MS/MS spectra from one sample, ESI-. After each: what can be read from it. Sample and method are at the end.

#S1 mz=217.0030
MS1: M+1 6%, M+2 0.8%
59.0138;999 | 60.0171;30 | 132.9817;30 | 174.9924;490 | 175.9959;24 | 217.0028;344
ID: Mass differences fit C2H2O to 174.9924. Fragments with one fitting formula: 59.0138 C2H3O2-. No confident formula. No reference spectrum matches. RT 808 s. Energy setting: 30.

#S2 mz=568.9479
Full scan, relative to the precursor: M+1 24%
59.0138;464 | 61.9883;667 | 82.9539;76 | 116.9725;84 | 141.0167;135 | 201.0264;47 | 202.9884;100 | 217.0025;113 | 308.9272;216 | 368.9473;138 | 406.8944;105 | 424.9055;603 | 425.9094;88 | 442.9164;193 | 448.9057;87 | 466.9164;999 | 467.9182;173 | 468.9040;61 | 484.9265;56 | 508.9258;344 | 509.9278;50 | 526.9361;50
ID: Likely inorganic or metal-containing ion. Estimated probability 0.80. RT 809 s. Energy setting: 30.

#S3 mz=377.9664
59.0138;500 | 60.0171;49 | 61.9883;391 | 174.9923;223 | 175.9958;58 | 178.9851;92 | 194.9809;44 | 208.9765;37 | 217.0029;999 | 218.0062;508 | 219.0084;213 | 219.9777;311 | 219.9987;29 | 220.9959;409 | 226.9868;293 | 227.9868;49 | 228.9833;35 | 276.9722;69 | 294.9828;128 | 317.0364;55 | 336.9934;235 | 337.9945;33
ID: Fragments with one fitting formula: 59.0138 C2H3O2-. Tentative formulas, best first: C12H6ClFNO10- 0.22. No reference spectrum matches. RT 809 s. Energy setting: 30.

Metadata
Mass spectrometer: Thermo Q Exactive Orbitrap
Sample metadata: run type: pooled QC; material: Blood (serum); chromatography: Reversed phase; ACQUITY UPLC BEH C18 (50 x 2.1 mm, 1.7 µm)
Dataset: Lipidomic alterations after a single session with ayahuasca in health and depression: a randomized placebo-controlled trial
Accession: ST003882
